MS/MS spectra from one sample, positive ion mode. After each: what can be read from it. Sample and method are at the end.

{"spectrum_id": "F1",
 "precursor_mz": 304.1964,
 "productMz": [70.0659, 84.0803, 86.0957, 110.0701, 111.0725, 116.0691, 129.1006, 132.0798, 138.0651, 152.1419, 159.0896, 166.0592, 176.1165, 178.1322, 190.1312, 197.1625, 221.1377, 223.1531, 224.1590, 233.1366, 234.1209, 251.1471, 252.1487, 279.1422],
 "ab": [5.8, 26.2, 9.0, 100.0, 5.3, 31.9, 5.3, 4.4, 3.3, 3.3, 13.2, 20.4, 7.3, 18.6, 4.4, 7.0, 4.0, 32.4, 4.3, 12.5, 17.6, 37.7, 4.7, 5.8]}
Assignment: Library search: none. No confident formula. By mass alone: 86.0957 C5H12N+, 84.0803 C5H10N+. tR 3.3 min.

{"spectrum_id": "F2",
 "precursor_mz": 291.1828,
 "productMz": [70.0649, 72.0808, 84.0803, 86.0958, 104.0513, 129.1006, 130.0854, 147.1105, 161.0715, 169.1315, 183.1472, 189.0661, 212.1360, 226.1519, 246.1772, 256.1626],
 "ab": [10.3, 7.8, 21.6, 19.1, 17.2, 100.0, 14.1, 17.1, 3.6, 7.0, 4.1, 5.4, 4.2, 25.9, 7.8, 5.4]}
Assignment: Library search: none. No confident formula. By mass alone: 86.0958 C5H12N+, 84.0803 C5H10N+, 72.0808 C4H10N+, 70.0649 C4H8N+. tR 3.3 min.

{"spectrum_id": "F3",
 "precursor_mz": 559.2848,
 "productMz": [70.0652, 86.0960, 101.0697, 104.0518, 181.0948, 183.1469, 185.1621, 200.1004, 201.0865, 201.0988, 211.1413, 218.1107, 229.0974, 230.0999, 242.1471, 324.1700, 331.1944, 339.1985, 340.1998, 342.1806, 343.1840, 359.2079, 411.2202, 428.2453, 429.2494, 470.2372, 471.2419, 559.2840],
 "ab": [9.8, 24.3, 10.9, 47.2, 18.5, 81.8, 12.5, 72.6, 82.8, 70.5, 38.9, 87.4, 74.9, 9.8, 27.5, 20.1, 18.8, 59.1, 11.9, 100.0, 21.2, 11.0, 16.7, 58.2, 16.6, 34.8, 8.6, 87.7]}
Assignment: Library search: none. No confident formula. By mass alone: 86.0960 C5H12N+, 70.0652 C4H8N+. tR 3.4 min.

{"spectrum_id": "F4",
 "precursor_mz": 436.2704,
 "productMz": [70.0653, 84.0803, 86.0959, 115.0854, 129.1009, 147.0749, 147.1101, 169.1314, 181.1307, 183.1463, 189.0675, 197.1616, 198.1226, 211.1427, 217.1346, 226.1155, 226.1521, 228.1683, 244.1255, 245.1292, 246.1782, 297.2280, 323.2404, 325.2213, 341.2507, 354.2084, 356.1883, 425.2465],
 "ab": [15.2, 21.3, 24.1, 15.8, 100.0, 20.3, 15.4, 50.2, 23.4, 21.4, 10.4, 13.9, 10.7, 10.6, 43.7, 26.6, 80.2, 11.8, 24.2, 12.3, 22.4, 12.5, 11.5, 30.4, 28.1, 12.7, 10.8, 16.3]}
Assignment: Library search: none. No confident formula. By mass alone: 86.0959 C5H12N+, 84.0803 C5H10N+, 70.0653 C4H8N+. tR 3.4 min.

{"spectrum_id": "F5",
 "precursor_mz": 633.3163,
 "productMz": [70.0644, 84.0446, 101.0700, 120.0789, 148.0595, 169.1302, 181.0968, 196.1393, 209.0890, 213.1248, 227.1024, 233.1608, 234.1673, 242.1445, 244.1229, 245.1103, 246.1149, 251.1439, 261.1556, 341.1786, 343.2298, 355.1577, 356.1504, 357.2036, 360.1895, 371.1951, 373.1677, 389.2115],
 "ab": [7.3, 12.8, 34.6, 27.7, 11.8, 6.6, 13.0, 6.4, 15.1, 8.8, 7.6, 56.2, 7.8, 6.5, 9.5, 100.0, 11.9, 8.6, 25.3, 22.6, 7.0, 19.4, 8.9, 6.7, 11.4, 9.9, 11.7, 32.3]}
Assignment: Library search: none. No confident formula. By mass alone: 84.0446 C4H6NO+, 70.0644 C4H8N+. tR 3.5 min.

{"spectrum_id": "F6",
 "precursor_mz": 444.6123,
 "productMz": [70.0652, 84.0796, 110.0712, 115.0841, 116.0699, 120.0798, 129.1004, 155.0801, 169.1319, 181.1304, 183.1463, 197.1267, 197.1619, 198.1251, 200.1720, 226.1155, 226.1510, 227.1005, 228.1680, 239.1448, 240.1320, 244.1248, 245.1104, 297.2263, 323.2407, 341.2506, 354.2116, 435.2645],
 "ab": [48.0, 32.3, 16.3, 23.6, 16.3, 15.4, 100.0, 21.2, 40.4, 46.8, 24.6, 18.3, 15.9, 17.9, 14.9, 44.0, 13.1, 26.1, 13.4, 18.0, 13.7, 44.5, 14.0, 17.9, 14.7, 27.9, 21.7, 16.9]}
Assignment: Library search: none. No confident formula. By mass alone: 116.0699 C5H10NO2+, 110.0712 C5H8N3+, 70.0652 C4H8N+. tR 3.6 min.

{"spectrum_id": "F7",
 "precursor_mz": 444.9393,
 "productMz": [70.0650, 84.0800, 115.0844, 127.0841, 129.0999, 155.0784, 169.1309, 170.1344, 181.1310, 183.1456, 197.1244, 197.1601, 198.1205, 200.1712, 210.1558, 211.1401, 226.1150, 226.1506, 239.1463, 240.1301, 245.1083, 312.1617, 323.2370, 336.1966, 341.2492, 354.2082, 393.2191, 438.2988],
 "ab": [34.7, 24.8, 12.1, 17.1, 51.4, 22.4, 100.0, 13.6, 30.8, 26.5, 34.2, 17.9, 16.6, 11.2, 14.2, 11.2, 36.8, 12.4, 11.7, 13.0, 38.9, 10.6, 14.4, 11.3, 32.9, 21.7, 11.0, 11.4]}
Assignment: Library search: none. No confident formula. By mass alone: 70.0650 C4H8N+. tR 3.6 min.

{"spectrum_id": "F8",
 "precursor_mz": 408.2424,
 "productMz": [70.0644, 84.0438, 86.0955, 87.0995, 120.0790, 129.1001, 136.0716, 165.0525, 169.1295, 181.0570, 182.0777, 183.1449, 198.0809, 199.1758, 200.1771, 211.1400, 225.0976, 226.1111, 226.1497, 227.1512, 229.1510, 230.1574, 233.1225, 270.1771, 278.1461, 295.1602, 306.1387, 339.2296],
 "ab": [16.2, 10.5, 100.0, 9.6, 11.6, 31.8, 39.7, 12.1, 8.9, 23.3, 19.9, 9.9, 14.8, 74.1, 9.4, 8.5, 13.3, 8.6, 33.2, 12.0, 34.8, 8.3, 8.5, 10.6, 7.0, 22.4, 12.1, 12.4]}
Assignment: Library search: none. No confident formula. By mass alone: 84.0438 C4H6NO+, 70.0644 C4H8N+. tR 3.6 min.

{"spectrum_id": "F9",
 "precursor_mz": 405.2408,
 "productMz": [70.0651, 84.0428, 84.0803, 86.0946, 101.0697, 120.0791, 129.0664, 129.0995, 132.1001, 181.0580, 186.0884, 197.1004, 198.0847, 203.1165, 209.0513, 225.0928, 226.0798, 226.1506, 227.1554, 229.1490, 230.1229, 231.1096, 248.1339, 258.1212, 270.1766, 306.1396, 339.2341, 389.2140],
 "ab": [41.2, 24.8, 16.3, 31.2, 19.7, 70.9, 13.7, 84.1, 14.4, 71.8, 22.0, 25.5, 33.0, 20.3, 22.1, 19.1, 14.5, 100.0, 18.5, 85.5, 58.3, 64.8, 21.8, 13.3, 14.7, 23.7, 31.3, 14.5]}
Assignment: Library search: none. No confident formula. By mass alone: 84.0803 C5H10N+, 70.0651 C4H8N+. tR 3.7 min.

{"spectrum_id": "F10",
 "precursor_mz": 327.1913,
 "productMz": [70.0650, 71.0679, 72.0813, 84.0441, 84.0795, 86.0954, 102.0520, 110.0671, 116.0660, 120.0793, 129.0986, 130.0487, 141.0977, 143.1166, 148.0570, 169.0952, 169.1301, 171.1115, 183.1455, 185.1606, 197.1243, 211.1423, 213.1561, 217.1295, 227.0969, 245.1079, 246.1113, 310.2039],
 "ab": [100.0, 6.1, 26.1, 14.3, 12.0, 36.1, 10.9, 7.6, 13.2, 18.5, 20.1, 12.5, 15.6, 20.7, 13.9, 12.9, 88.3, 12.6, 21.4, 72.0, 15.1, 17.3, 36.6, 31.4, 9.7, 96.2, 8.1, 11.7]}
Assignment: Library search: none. No confident formula. By mass alone: 84.0441 C4H6NO+, 72.0813 C4H10N+, 70.0650 C4H8N+. tR 3.7 min.

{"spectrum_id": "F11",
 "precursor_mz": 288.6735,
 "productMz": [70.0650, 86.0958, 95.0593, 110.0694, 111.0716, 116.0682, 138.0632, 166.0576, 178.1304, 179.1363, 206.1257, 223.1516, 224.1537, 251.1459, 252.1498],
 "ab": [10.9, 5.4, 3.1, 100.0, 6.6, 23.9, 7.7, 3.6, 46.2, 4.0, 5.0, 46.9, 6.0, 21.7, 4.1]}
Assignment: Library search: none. No confident formula. By mass alone: 86.0958 C5H12N+, 70.0650 C4H8N+. tR 3.7 min.

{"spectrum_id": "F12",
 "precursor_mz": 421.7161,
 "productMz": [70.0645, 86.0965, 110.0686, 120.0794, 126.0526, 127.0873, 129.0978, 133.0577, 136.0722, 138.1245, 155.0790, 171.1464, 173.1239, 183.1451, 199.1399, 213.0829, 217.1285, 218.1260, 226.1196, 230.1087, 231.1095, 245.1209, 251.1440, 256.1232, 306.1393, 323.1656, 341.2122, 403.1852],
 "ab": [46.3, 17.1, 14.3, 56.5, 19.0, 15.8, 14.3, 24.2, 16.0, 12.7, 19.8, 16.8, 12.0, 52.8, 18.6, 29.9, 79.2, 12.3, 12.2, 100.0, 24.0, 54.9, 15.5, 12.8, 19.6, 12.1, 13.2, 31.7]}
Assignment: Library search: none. No confident formula. By mass alone: 86.0965 C5H12N+, 70.0645 C4H8N+. tR 3.8 min.

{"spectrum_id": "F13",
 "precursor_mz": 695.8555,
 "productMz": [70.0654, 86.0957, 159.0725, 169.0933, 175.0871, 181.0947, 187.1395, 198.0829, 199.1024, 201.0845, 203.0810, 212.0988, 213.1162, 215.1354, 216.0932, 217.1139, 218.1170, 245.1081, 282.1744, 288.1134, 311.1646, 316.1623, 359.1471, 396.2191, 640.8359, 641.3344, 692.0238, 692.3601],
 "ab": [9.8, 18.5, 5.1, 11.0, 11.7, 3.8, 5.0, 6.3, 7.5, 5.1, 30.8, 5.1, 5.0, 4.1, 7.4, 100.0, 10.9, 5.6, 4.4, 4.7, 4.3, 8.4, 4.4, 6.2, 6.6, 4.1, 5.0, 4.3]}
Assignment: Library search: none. No confident formula. By mass alone: 86.0957 C5H12N+, 70.0654 C4H8N+. tR 3.9 min.

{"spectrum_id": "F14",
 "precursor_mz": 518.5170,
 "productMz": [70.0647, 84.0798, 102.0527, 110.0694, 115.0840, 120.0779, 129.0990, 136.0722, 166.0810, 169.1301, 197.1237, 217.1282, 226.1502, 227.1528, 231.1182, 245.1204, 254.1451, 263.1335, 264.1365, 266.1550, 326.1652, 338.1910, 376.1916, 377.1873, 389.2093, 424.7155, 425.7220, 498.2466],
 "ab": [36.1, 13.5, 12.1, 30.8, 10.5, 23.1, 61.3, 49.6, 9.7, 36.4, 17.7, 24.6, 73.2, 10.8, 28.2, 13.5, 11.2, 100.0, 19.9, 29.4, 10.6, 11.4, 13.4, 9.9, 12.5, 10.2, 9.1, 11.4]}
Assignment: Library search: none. No confident formula. By mass alone: 70.0647 C4H8N+. tR 4.0 min.

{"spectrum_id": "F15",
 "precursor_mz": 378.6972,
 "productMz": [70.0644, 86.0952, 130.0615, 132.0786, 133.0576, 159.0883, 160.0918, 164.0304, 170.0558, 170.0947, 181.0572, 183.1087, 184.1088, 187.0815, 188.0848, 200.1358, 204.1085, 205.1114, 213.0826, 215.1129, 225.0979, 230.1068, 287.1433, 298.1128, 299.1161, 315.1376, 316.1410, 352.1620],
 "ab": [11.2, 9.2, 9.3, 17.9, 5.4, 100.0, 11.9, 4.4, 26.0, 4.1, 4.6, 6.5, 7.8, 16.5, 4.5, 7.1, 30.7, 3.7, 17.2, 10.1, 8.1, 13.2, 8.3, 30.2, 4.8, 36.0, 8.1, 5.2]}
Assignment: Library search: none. No confident formula. By mass alone: 170.0558 C6H8N3O3+, 70.0644 C4H8N+. tR 4.0 min.

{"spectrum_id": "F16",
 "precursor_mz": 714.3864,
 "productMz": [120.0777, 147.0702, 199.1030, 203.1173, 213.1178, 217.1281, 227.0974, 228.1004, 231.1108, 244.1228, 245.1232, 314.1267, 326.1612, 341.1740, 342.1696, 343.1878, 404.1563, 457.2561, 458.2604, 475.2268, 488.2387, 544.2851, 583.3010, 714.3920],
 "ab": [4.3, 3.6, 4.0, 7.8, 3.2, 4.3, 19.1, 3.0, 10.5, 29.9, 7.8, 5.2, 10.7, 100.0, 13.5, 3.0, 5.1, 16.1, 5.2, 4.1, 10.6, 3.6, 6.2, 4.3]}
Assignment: Ion formula probably C30H61NNaO16+. Another ion of the same compound would help confirm this. Confidence 0.87. tR 4.0 min.

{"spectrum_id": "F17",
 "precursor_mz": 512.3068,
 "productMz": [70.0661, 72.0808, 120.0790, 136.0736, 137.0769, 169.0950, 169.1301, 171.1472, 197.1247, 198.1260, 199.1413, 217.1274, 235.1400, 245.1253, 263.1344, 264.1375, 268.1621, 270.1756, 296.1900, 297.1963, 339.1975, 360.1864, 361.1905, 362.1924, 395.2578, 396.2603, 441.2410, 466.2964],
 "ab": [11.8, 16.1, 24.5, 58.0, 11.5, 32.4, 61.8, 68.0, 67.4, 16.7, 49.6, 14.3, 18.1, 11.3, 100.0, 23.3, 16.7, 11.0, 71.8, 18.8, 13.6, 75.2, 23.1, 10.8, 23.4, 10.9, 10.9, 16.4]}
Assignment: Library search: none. No confident formula. By mass alone: 72.0808 C4H10N+. tR 4.7 min.

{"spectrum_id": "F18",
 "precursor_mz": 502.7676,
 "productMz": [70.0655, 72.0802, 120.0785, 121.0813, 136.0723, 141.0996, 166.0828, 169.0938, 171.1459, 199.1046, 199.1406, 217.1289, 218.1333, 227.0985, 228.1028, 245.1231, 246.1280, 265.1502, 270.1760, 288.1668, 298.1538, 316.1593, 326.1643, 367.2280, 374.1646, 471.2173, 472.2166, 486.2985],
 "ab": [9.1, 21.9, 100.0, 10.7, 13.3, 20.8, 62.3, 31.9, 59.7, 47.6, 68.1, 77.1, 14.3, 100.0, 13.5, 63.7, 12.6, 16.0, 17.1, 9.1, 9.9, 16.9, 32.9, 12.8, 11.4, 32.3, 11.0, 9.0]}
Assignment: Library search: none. No confident formula. By mass alone: 72.0802 C4H10N+, 70.0655 C4H8N+. tR 4.8 min.

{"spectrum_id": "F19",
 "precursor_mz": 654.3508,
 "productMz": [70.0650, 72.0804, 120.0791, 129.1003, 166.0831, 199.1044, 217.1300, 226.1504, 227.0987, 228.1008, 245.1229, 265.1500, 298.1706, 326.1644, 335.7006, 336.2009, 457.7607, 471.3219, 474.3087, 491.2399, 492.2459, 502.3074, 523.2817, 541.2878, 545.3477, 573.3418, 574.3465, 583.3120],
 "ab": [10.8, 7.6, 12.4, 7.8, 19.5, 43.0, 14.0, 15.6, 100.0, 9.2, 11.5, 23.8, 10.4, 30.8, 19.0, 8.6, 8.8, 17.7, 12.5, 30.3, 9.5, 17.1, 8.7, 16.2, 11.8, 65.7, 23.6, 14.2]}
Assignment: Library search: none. No confident formula. By mass alone: 72.0804 C4H10N+, 70.0650 C4H8N+. tR 4.8 min.

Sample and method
Source given for the study: food metagenome
Instrument: maXis
Sample: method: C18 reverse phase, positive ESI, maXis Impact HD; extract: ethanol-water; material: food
Title: GFOP - Food - Plate1-26;28
